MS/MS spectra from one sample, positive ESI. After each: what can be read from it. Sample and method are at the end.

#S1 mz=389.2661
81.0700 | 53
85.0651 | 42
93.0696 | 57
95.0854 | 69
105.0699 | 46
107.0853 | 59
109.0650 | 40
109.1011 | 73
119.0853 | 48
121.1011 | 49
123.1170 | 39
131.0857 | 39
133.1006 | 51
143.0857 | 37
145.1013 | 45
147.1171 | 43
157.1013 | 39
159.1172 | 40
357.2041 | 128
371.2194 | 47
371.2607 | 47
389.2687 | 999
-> Fragments with one fitting formula: 157.1013 C12H13+, 143.0857 C11H11+, 131.0857 C10H11+, 123.1170 C9H15+, 119.0853 C9H11+, 109.1011 C8H13+, 109.0650 C7H9O+, 107.0853 C8H11+, 105.0699 C8H9+, 95.0854 C7H11+, 93.0696 C7H9+, 85.0651 C5H9O+, 81.0700 C6H9+. Formula: undetermined. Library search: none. tR 607 s.

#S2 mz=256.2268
81.0700 | 584 [C6H9+]
83.0854 | 170 [C6H11+]
89.0597 | 999
95.0854 | 688 [C7H11+]
97.1010 | 286 [C7H13+]
109.1009 | 233 [C8H13+]
111.1165 | 267 [C8H15+]
121.1008 | 298
123.1165 | 241 [C9H15+]
131.9386 | 137
133.0857 | 833
147.1165 | 164
193.1228 | 143
197.1283 | 155
203.1787 | 307 [C15H23+ (loss of 2 H2O + NH3)]
221.7517 | 120
223.1432 | 154
239.1483 | 718
-> Likely formula C15H26O2 ([M+NH4]+, ion C15H30NO2+). Confidence 0.79. tR 609 s.

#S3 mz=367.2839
85.1011 | 999 [C6H13+]
90.9765 | 179
95.0853 | 189 [C7H11+]
105.0696 | 161 [C8H9+]
107.0853 | 211 [C8H11+]
109.1010 | 175 [C8H13+]
119.0853 | 285 [C9H11+]
121.1008 | 135
131.0851 | 131 [C10H11+]
133.1008 | 179
145.1009 | 204
159.1165 | 188 [C12H15+]
161.1321 | 180 [C12H17+]
173.1321 | 270 [C13H17+]
175.1477 | 239 [C13H19+]
185.1322 | 199 [C14H17+]
187.1477 | 284 [C14H19+]
299.1607 | 446
301.2515 | 404 [C21H33O+ (loss of CH6O3)]
313.2515 | 345 [C22H33O+ (loss of 3 H2O)]
331.2623 | 449 [C22H35O2+ (loss of 2 H2O)]
349.2732 | 153 [C22H37O3+ (loss of H2O)]
-> Likely formula C22H38O4 ([M+H]+, ion C22H39O4+). Confidence 0.74. tR 610 s.

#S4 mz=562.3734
79.0542 | 24
81.0697 | 70 [C6H9+]
85.0647 | 22
95.0492 | 39
95.0854 | 94 [C7H11+]
97.0647 | 25
104.1068 | 999 [C5H14NO+]
105.0697 | 29
107.0855 | 67 [C8H11+]
109.1008 | 26
119.0855 | 29
121.1010 | 28
123.0799 | 23
131.0853 | 26
132.1015 | 207 [C6H14NO2+]
145.1006 | 39
149.0955 | 24
159.1157 | 40 [C12H15+]
173.1331 | 24
175.1106 | 30
209.1324 | 24
562.3735 | 888 [C32H52NO7+ precursor]
-> [M+H]+ of C32H51NO7; a weak lead is LDGCC 22:6, CCC=CCC=CCC=CCC=CCC=CCC=CCCC(=O)OCC(O)COC(OCC[N+](C)(C)C)C(=O)[O-] or something close to it. Confidence 0.64. tR 612 s.
Possible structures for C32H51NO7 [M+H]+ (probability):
  0.64 LDGCC 22:6, CCC=CCC=CCC=CCC=CCC=CCC=CCCC(=O)OCC(O)COC(OCC[N+](C)(C)C)C(=O)[O-]
  0.03 CCC=CCC=CCC=CCC=CCC=CCC=CCCC(=O)OC(CO)COC(OCC[N+](C)(C)C)C(=O)[O-] (in silico)
  0.33 other

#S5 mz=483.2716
79.0542 | 64 [C6H7+]
81.0700 | 129 [C6H9+]
83.0855 | 147 [C6H11+]
93.0697 | 82 [C7H9+]
95.0855 | 128 [C7H11+]
97.0647 | 58 [C6H9O+]
97.1011 | 156 [C7H13+]
107.0853 | 95 [C8H11+]
109.1012 | 89 [C8H13+]
119.0852 | 64 [C9H11+]
121.1010 | 116
125.0596 | 170 [C7H9O2+]
133.1010 | 71
135.1166 | 111 [C10H15+]
143.0700 | 83 [C7H11O3+]
145.1007 | 56
147.1163 | 57 [C11H15+]
149.1325 | 56 [C11H17+]
311.2572 | 999 [C19H35O3+]
447.3074 | 71
465.3213 | 96
483.2688 | 124 [C22H44O9P+ precursor]
-> Likely the lipid LPG 16:1 (C22H43O9P, [M+H]+). A better scan would help confirm this. Confidence 0.84. tR 612 s.

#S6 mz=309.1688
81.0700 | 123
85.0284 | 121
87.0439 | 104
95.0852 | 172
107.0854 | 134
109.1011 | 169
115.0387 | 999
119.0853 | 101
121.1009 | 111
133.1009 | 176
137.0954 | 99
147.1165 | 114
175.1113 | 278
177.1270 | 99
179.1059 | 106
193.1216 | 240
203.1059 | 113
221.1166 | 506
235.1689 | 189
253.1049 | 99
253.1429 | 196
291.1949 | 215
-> Losses from the precursor: C2H2O3 to 235.1689, C6H10O5 to 147.1165. Tentative formulas, best first: C17H25O5+, score 0.53. Assuming C17H25O5+: fragments: 253.1429 C14H21O4+, 235.1689 C15H23O2+, 221.1166 C13H17O3+, 203.1059 C13H15O2+, 193.1216 C12H17O2+, 179.1059 C11H15O2+, 177.1270 C12H17O+, 175.1113 C12H15O+, 147.1165 C11H15+, 137.0954 C9H13O+, 119.0853 C9H11+, 115.0387 C5H7O3+, 109.1011 C8H13+, 107.0854 C8H11+, 95.0852 C7H11+, 87.0439 C4H7O2+, 85.0284 C4H5O2+, 81.0700 C6H9+. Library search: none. tR 614 s.

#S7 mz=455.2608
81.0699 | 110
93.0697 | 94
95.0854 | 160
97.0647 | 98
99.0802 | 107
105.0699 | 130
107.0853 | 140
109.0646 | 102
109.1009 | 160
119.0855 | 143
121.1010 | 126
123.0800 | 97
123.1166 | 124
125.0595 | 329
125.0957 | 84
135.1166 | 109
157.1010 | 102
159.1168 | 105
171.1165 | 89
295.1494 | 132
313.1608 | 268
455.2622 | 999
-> Fragments with one fitting formula: 171.1165 C13H15+, 159.1168 C12H15+, 157.1010 C12H13+, 135.1166 C10H15+, 125.0957 C8H13O+, 125.0595 C7H9O2+, 123.1166 C9H15+, 123.0800 C8H11O+, 119.0855 C9H11+, 109.1009 C8H13+, 109.0646 C7H9O+, 107.0853 C8H11+, 105.0699 C8H9+, 99.0802 C6H11O+, 97.0647 C6H9O+, 95.0854 C7H11+, 93.0697 C7H9+, 81.0699 C6H9+. Formula: undetermined. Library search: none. tR 615 s.

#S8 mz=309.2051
81.0698 | 93 [C6H9+]
85.0284 | 195 [C4H5O2+]
93.0696 | 90 [C7H9+]
95.0853 | 115 [C7H11+]
107.0852 | 112 [C8H11+]
109.1010 | 115 [C8H13+]
115.0388 | 623 [C5H7O3+]
121.1011 | 73
133.1010 | 111
137.0595 | 117 [C8H9O2+]
147.1164 | 76 [C11H15+]
161.0957 | 69 [C11H13O+]
165.0545 | 80 [C9H9O3+]
165.0906 | 74 [C10H13O2+]
175.1112 | 178 [C12H15O+]
193.1219 | 258 [C12H17O2+]
197.0804 | 245 [C10H13O4+]
203.1065 | 90
221.1168 | 417 [C13H17O3+ (loss of C5H12O)]
253.1428 | 999 [C14H21O4+ (loss of C4H8)]
291.1950 | 100 [C18H27O3+ (loss of H2O)]
309.2085 | 192 [C18H29O4+ precursor]
-> Likely formula C18H28O4 ([M+H]+, ion C18H29O4+). Confidence 0.86. tR 617 s.

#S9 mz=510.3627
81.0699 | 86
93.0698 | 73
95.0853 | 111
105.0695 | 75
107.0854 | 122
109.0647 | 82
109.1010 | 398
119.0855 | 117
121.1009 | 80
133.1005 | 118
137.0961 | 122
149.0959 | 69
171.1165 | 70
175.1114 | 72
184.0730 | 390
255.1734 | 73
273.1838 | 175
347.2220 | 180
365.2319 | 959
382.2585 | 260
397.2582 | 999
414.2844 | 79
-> Fragments with one fitting formula: 171.1165 C13H15+, 149.0959 C10H13O+, 137.0961 C9H13O+, 119.0855 C9H11+, 109.1010 C8H13+, 109.0647 C7H9O+, 107.0854 C8H11+, 105.0695 C8H9+, 95.0853 C7H11+, 93.0698 C7H9+, 81.0699 C6H9+. Tentative formulas, best first: C25H52NO9+, score 0.34. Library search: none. tR 617 s.

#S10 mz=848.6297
81.0698 | 30
87.0439 | 32
97.0648 | 37
99.0803 | 89 [C6H11O+]
101.0958 | 51 [C6H13O+]
115.0751 | 205 [C6H11O2+]
117.0907 | 999 [C6H13O2+]
157.1218 | 40
175.1325 | 386 [C9H19O3+]
184.0731 | 32
233.1742 | 178 [C12H25O4+]
291.2160 | 35
447.3460 | 55 [C28H47O4+]
-> Likely CC(O)COC(C)COC(C)COC(C)COC(C)COC(C)COC(C)COC(C)COC(C)COC(C)COC(C)COC(C)COC(C)COC(C)CO (C42H86O15, [M+NH4]+). Confidence 0.78. tR 618 s.
Possible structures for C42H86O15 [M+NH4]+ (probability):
  0.78 CC(O)COC(C)COC(C)COC(C)COC(C)COC(C)COC(C)COC(C)COC(C)COC(C)COC(C)COC(C)COC(C)COC(C)CO
  0.22 other

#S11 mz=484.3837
81.0701 | 57 [C6H9+]
83.0855 | 43 [C6H11+]
85.1011 | 279 [C6H13+]
87.0438 | 38
89.0596 | 999 [C4H9O2+]
99.1167 | 29
107.0854 | 27
109.1013 | 29
117.0909 | 46 [C6H13O2+]
119.0852 | 35
133.0856 | 566
141.1636 | 39
177.1117 | 188 [C8H17O4+]
185.1895 | 38
221.1379 | 34
229.2154 | 103 [C14H29O2+]
273.2420 | 51
312.2599 | 28
327.2003 | 117 [C14H31O8+]
447.3448 | 28
449.2758 | 42
467.3565 | 199 [C24H51O8+ (loss of NH3)]
-> [M+NH4]+ of C24H50O8; a weak lead is CCCCCCCCCCOCCOCCOCCOCCOCCOCCOCCO or something close to it. Likely class: Organooxygen compounds. Confidence 0.50. tR 619 s.
Possible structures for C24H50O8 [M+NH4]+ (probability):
  0.50 CCCCCCCCCCOCCOCCOCCOCCOCCOCCOCCO
  0.50 other

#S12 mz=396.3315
83.0857 | 33
85.1011 | 247 [C6H13+]
89.0596 | 999 [C4H9O2+]
99.1166 | 26
117.0907 | 25
133.0857 | 561
141.1633 | 31
151.0960 | 49 [C6H15O4+]
177.1117 | 112 [C8H17O4+]
185.1895 | 28
195.1223 | 31
221.1173 | 34
229.2160 | 83
238.1147 | 26
239.1486 | 237 [C10H23O6+]
259.1690 | 32
260.1718 | 126
273.2417 | 31
305.1731 | 27
335.2790 | 21
355.1880 | 30
379.3048 | 335 [C20H43O6+ (loss of NH3)]
-> [M+NH4]+ of C20H42O6; a weak lead is 2-[2-[2-[2-(2-decoxyethoxy)ethoxy]ethoxy]ethoxy]ethanol, CCCCCCCCCCOCCOCCOCCOCCOCCO or something close to it. Likely class: Organooxygen compounds. Confidence 0.50. tR 620 s.
Possible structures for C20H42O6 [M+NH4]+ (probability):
  0.50 2-[2-[2-[2-(2-decoxyethoxy)ethoxy]ethoxy]ethoxy]ethanol, CCCCCCCCCCOCCOCCOCCOCCOCCO
  0.06 CCCCC(C)CCCCOCCOCCOCCOCCOCCO
  0.05 CCCCCCC(C)CCOCCOCCOCCOCCOCCO
  0.04 CC(C)CCCCCCCOCCOCCOCCOCCOCCO
  0.04 CCCCCC(C)CCCOCCOCCOCCOCCOCCO
  0.31 other

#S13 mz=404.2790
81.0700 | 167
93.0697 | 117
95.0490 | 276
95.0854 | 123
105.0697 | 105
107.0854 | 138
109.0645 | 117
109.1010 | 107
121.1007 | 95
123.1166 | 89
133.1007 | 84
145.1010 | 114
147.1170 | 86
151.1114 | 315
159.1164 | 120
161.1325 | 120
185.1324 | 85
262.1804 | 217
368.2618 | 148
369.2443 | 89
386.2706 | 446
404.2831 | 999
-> Fragments with one fitting formula: 161.1325 C12H17+, 159.1164 C12H15+, 151.1114 C10H15O+, 147.1170 C11H15+, 123.1166 C9H15+, 109.1010 C8H13+, 109.0645 C7H9O+, 107.0854 C8H11+, 105.0697 C8H9+, 95.0854 C7H11+, 95.0490 C6H7O+, 93.0697 C7H9+, 81.0700 C6H9+. Formula: undetermined. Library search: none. tR 621 s.

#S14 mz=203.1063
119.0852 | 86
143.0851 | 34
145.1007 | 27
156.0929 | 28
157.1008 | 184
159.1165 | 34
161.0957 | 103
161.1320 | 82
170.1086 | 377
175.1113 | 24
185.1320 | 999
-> The ion is C13H15O2+. tR 621 s.

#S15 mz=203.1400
119.0852 | 25 [C9H11+ (loss of C5H8O)]
143.0850 | 10
145.1007 | 8
155.0847 | 6
156.0929 | 7
157.1008 | 53 [C12H13+ (loss of C2H6O)]
159.1165 | 10
161.0957 | 21 [C11H13O+ (loss of C3H6)]
161.1320 | 23 [C12H17+ (loss of C2H2O)]
170.1085 | 107 [C13H14+•]
185.1319 | 288 [C14H17+ (loss of H2O)]
203.1424 | 999 [C14H19O+ precursor]
-> Likely formula C14H18O ([M+H]+, ion C14H19O+). Confidence 0.73. tR 621 s.

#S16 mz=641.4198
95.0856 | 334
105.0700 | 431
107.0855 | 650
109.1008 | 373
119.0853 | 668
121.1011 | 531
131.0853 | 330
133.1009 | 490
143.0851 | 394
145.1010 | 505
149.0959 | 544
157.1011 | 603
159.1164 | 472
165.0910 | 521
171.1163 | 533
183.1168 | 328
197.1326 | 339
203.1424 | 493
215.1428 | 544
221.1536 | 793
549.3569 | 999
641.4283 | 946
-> Tentative formulas, best first: C42H57O5+, score 0.76. The first would be C42H56O5 as [M+H]+. Assuming C42H57O5+: assigned ions: 549.3569 C35H49O5+, 221.1536 C14H21O2+, 215.1428 C15H19O+, 203.1424 C14H19O+, 197.1326 C15H17+, 183.1168 C14H15+, 171.1163 C13H15+, 165.0910 C10H13O2+, 159.1164 C12H15+, 157.1011 C12H13+, 149.0959 C10H13O+, 143.0851 C11H11+, 131.0853 C10H11+, 119.0853 C9H11+, 109.1008 C8H13+, 107.0855 C8H11+, 105.0700 C8H9+, 95.0856 C7H11+. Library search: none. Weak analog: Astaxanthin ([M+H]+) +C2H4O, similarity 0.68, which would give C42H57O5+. tR 623 s.

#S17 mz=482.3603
86.0964 | 85 [C5H12N+]
95.0855 | 33
104.1068 | 999 [C5H14NO+]
107.0853 | 30
109.0646 | 23
109.1010 | 22
119.0854 | 23
124.9995 | 50 [C2H6O4P+]
143.0700 | 23
167.1062 | 20
184.0729 | 122 [C5H15NO4P+]
227.2004 | 21
447.2721 | 50
482.3615 | 192 [C24H53NO6P+ precursor]
-> Likely the lipid LPC O-16:0 (C24H52NO6P, [M+H]+). Confidence 0.82. tR 623 s.

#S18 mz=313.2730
81.0699 | 227 [C6H9+]
83.0854 | 167 [C6H11+]
85.0645 | 70 [C5H9O+]
85.1013 | 172 [C6H13+]
95.0854 | 260 [C7H11+]
97.1009 | 90 [C7H13+]
101.0594 | 99 [C5H9O2+]
107.0855 | 95 [C8H11+]
109.1011 | 188 [C8H13+]
111.0436 | 108 [C6H7O2+]
113.0593 | 72 [C6H9O2+]
121.1006 | 80
123.1166 | 106 [C9H15+]
129.0544 | 160 [C6H9O3+]
133.1008 | 91
145.1005 | 74
147.0647 | 138
183.1017 | 156
257.2468 | 76 [C16H33O2+ (loss of C3H4O)]
295.1670 | 65
296.1825 | 259
313.2720 | 999 [C19H37O3+ precursor]
-> Tentative composition C19H37O3+. Confidence 0.85. tR 624 s.

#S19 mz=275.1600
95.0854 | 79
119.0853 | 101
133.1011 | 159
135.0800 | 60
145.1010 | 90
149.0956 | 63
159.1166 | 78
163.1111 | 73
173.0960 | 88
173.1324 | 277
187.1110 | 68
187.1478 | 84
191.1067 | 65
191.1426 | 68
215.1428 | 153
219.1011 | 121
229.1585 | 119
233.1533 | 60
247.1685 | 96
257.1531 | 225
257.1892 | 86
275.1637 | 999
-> Fragments with one fitting formula: 163.1111 C11H15O+, 149.0956 C10H13O+, 135.0800 C9H11O+, 119.0853 C9H11+, 95.0854 C7H11+. Formula: undetermined. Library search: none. tR 626 s.

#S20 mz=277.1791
161.0958 | 22
179.1064 | 118 [C11H15O2+ (loss of C6H10O)]
219.1379 | 23
221.1168 | 21
235.1689 | 999 [C15H23O2+ (loss of C2H2O)]
277.1792 | 858 [C17H25O3+ precursor]
-> Likely formula C17H24O3 ([M+H]+, ion C17H25O3+). Confidence 0.74. tR 626 s.
Possible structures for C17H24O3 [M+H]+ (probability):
  0.09 (3,6-ditert-butyl-2-formylphenyl) acetate, CC(=O)Oc1c(C(C)(C)C)ccc(C(C)(C)C)c1C=O
  0.04 (2,6-ditert-butyl-4-formylphenyl) acetate, CC(=O)Oc1c(C(C)(C)C)cc(C=O)cc1C(C)(C)C
  0.03 CC(=O)OC=C1C=C(C(C)(C)C)C(=O)C(C(C)(C)C)=C1
  0.84 other

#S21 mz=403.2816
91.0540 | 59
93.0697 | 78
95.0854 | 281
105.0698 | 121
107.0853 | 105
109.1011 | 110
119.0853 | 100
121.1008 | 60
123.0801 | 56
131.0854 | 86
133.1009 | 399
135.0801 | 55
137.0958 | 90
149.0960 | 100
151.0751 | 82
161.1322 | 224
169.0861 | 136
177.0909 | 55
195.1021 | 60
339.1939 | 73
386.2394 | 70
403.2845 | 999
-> Fragments with one fitting formula: 169.0861 C9H13O3+, 161.1322 C12H17+, 151.0751 C9H11O2+, 149.0960 C10H13O+, 137.0958 C9H13O+, 135.0801 C9H11O+, 131.0854 C10H11+, 123.0801 C8H11O+, 119.0853 C9H11+, 109.1011 C8H13+, 107.0853 C8H11+, 105.0698 C8H9+, 95.0854 C7H11+, 93.0697 C7H9+, 91.0540 C7H7+. Tentative formulas, best first: C23H40NaO4+, score 0.11. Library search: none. tR 627 s.

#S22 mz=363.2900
81.0699 | 605 [C6H9+]
90.9766 | 999
93.0697 | 476 [C7H9+]
95.0490 | 270 [C6H7O+]
95.0854 | 467 [C7H11+]
105.0697 | 424 [C8H9+]
107.0854 | 647 [C8H11+]
109.1012 | 559 [C8H13+]
119.0852 | 427 [C9H11+]
121.1009 | 432
123.0799 | 287 [C8H11O+]
131.0852 | 361 [C10H11+]
133.1011 | 413
135.1166 | 348 [C10H15+]
143.0853 | 263 [C11H11+]
145.1010 | 384
147.1165 | 310 [C11H15+]
157.1009 | 314 [C12H13+]
158.9640 | 529
159.1167 | 363 [C12H15+]
173.1324 | 352 [C13H17+]
210.9747 | 397
-> Tentative composition C23H39O3+. Confidence 0.74. tR 627 s.
